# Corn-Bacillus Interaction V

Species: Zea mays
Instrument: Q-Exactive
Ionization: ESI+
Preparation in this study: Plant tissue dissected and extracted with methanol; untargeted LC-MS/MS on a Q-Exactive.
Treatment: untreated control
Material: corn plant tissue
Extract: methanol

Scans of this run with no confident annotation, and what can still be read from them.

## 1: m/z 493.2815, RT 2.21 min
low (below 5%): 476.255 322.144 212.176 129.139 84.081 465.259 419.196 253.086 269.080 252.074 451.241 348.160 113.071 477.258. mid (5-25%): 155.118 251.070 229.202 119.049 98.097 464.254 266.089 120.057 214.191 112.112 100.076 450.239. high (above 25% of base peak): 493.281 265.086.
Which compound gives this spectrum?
Tentatively O=C1C2c3cc(ccc3OC2c2ccc(O)cc2)C2CC(O)=NCCCN1CCCCNCCCN2 or a related isomer (C28H36N4O4, [M+H]+). Likely class: 2-arylbenzofuran flavonoids.
Peak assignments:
84.081: C5H10N+
98.097: C6H12N+
100.076: C5H10NO+
112.112: C7H14N+
113.071: C5H9N2O+
119.049: C8H7O+
120.057: C8H8O+•
129.139: C7H17N2+
155.118: C8H15N2O+
212.176: C11H22N3O+
214.191: C11H24N3O+
229.202: C11H25N4O+
251.070: C16H11O3+
253.086: C16H13O3+
265.086: C17H13O3+
269.080: C16H13O4+
322.144: C20H20NO3+
348.160: C22H22NO3+
419.196: C25H27N2O4+ (C3H10N2 lost)
450.239: C26H32N3O4+ (C2H5N lost)
464.254: C27H34N3O4+ (CH3N lost)
476.255: C28H34N3O4+ (NH3 lost)
493.281: C28H37N4O4+ (precursor)
Structure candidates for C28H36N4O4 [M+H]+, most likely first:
35% O=C1C2c3cc(ccc3OC2c2ccc(O)cc2)C2CC(O)=NCCCN1CCCCNCCCN2
12% O=C1CC2NCCCNCCCCN(CCCN1)C(=O)C=Cc1ccc(O)c(c1)Oc1ccc2cc1
11% O=C1CC2NCCCNCCCCN(CCCN1)C(=O)C1c3c(cccc32)OC1c1ccc(O)cc1
6% O=C1CC2NCCCCNCCCN(CCCN1)C(=O)C1c3cc2ccc3OC1c1ccc(O)cc1
36% something else

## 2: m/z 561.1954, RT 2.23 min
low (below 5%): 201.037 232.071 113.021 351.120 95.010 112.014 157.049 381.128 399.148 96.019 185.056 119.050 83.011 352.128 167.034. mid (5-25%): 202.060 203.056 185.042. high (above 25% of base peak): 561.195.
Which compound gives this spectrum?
Tentatively COc1cc(C(OC2OC(CO)C(O)C(O)C2O)C(CO)Oc2ccc(C=CCO)cc2OC)ccc1O or a related isomer (C26H34O12, [M+Na]+). Likely class: Organooxygen compounds.
Peak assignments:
83.011: C2H4NaO2+
95.010: C3H4NaO2+
113.021: C3H6NaO3+
119.050: C8H7O+
157.049: C7H9O4+
167.034: C8H7O4+
185.042: C6H10NaO5+
201.037: C6H10NaO6+
202.060: C10H11NaO3+•
203.056: C8H11O6+
232.071: C11H13NaO4+•
351.120: C19H20NaO5+
561.195: C26H34NaO12+ (precursor)
Structure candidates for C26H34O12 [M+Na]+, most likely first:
23% COc1cc(C(OC2OC(CO)C(O)C(O)C2O)C(CO)Oc2ccc(C=CCO)cc2OC)ccc1O
10% COc1ccc(C(OC2OC(CO)C(O)C(O)C2O)C(CO)Oc2ccc(C=CCO)cc2OC)cc1O
6% Citrusin A, COc1cc(C=CCO)ccc1OC(CO)C(O)c1ccc(OC2OC(CO)C(O)C(O)C2O)c(OC)c1
5% COc1cc(C(O)C(COC2OC(CO)C(O)C(O)C2O)Oc2ccc(C=CCO)cc2OC)ccc1O
56% something else

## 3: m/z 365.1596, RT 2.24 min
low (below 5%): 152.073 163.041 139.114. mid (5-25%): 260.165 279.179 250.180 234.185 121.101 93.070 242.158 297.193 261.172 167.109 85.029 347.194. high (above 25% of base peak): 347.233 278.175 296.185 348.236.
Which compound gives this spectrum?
Low-mass fragments fit 121.101 C9H13+, 93.070 C7H9+, 85.029 C4H5O2+.

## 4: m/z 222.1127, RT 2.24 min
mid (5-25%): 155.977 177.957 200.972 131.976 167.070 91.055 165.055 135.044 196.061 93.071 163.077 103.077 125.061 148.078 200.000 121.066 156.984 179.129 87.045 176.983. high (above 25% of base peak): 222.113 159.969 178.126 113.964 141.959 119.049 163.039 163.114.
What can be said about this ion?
Ion formula C12H16NO3+; adduct and structure open. This scan alone may not settle the call.

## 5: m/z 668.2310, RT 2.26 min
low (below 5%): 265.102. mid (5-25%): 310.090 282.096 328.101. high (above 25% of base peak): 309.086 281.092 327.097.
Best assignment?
Candidate ion formulas, none certain: C29H38N3O15+ (96% of fragment height).

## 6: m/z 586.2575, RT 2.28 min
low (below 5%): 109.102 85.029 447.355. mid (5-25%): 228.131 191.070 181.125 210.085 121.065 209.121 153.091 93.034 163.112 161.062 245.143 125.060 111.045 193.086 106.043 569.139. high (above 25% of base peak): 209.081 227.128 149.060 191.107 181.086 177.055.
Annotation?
Low-mass fragments fit 163.112 C11H15O+, 125.060 C7H9O2+, 121.065 C8H9O+, 93.034 C6H5O+.

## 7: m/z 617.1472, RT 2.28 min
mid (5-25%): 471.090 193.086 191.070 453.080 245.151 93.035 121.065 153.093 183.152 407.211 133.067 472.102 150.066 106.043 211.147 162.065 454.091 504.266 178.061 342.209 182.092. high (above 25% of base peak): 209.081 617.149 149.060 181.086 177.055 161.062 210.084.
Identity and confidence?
Likely 2''-O-rhamnosylisoorietin, CC1OC(OC2C(c3c(O)cc4oc(-c5ccc(O)c(O)c5)cc(=O)c4c3O)OC(CO)C(O)C2O)C(O)C(O)C1O or a close isomer (C27H30O15, [M+Na]+).
Peak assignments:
121.065: C8H9O+
149.060: C9H9O2+
177.055: C10H9O3+
181.086: C10H13O3+
191.070: C11H11O3+
193.086: C11H13O3+
209.081: C11H13O4+
211.147: C16H19+
245.151: C14H22NaO2+
453.080: C21H18NaO10+
471.090: C21H20NaO11+
617.149: C27H30NaO15+ (precursor)

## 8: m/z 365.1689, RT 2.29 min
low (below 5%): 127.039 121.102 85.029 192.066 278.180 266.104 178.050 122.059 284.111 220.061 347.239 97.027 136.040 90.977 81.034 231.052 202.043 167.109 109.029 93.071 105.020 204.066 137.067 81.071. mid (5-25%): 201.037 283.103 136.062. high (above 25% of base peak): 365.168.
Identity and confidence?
Low-mass fragments fit 136.062 C5H6N5+, 127.039 C6H7O3+, 121.102 C9H13+, 85.029 C4H5O2+, 81.034 C5H5O+. Possible markers: 136.062 (protonated adenine).

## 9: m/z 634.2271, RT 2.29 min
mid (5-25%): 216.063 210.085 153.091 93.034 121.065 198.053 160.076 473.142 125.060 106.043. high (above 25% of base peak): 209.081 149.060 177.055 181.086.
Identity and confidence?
Low-mass fragments fit 125.060 C7H9O2+, 121.065 C8H9O+, 93.034 C6H5O+.

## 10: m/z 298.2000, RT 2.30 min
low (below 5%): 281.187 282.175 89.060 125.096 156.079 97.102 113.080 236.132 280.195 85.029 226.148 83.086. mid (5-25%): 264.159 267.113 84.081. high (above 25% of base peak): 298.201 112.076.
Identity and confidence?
Tentative composition C16H28NO4+.
Peak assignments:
83.086: C6H11+
84.081: C5H10N+
85.029: C4H5O2+
112.076: C6H10NO+
125.096: C8H13O+
264.159: C15H22NO3+ (CH6O lost)
298.201: C16H28NO4+ (precursor)

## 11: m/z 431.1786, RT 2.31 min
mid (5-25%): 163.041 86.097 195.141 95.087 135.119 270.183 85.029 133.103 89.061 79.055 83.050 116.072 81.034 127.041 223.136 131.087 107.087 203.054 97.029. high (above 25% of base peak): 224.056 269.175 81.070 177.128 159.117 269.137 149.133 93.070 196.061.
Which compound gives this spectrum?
Low-mass fragments fit 159.117 C12H15+, 149.133 C11H17+, 97.029 C5H5O2+, 93.070 C7H9+, 85.029 C4H5O2+, 81.070 C6H9+.

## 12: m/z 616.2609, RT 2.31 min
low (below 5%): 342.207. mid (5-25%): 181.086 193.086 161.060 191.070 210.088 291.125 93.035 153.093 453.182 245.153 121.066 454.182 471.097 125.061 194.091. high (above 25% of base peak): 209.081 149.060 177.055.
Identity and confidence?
Tentatively COc1cc(C=CCO)cc(OC)c1OC(CO)C(O)c1cc(OC)c(OC2OC(CO)C(O)C(O)C2O)c(OC)c1 or a related isomer (C28H38O14, [M+NH4]+). Likely class: Lignan glycosides.
Peak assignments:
93.035: C6H5O+
149.060: C9H9O2+
161.060: C10H9O2+
177.055: C10H9O3+
181.086: C10H13O3+
191.070: C11H11O3+
193.086: C11H13O3+
209.081: C11H13O4+
210.088: C11H14O4+•
245.153: C16H21O2+
291.125: C19H17NO2+•
342.207: C21H28NO3+
Structure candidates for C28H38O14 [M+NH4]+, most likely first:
11% COc1cc(C=CCO)cc(OC)c1OC(CO)C(O)c1cc(OC)c(OC2OC(CO)C(O)C(O)C2O)c(OC)c1
9% COc1cc(C(O)C(COC2OC(CO)C(O)C(O)C2O)Oc2c(OC)cc(C=CCO)cc2OC)cc(OC)c1O
4% COc1cc(C(O)C(CO)Oc2c(OC)cc(C=CCOC3OC(CO)C(O)C(O)C3O)cc2OC)cc(OC)c1O
3% COc1cc(C(O)C(COC2C(O)OC(CO)C(O)C2O)Oc2c(OC)cc(C=CCO)cc2OC)cc(OC)c1O
73% something else

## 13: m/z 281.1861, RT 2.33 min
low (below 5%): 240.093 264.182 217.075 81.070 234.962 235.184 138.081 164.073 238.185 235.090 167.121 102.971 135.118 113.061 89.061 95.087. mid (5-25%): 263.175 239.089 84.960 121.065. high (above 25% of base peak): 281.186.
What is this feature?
Likely formula C15H24N2O3 ([M+H]+, ion C15H25N2O3+).
Peak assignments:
81.070: C6H9+
95.087: C7H11+
121.065: C8H9O+
263.175: C15H23N2O2+ (H2O lost)
264.182: C15H24N2O2+•
281.186: C15H25N2O3+ (precursor)

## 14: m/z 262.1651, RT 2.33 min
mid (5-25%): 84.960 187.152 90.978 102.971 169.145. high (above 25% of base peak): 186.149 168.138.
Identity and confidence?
Low-mass fragments fit 168.138 C10H18NO+. Candidate ion formulas, none certain: C12H24NO5+ (38% of fragment height).

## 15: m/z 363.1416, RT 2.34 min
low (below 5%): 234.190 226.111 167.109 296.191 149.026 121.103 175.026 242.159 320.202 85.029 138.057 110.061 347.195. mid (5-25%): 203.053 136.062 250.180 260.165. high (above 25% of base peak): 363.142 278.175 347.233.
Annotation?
Ion formula C17H24NaO7+; adduct and structure open. This scan alone may not settle the call.

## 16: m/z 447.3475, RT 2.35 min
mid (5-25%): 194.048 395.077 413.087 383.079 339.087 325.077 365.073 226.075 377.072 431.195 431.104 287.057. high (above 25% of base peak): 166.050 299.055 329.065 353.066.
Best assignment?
Tentative composition C28H47O4+. This scan alone may not settle the call. Some main peaks are unassigned, so the spectrum may be mixed.

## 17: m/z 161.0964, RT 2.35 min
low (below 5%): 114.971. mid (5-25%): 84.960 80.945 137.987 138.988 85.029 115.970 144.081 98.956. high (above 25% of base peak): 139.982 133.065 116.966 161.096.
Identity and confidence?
Tentative composition C11H13O+. This scan alone may not settle the call. Some main peaks are unassigned, so the spectrum may be mixed.

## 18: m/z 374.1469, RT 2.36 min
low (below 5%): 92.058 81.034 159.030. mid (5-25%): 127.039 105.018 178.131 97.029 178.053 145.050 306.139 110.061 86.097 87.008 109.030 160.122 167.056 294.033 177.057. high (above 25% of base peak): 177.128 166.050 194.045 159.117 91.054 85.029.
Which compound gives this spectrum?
Tentative composition C16H24NO9+.
Peak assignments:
81.034: C5H5O+
85.029: C4H5O2+
87.008: C3H3O3+
91.054: C7H7+
97.029: C5H5O2+
105.018: C3H5O4+
127.039: C6H7O3+
145.050: C6H9O4+
159.117: C12H15+
166.050: C8H8NO3+
177.128: C12H17O+
194.045: C9H8NO4+

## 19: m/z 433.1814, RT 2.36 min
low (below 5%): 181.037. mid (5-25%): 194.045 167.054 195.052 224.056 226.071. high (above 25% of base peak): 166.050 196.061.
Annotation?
Likely formula C18H25NO10 ([M+NH4]+, ion C18H29N2O10+).
Peak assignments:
166.050: C8H8NO3+
194.045: C9H8NO4+
196.061: C9H10NO4+
224.056: C10H10NO5+
226.071: C10H12NO5+
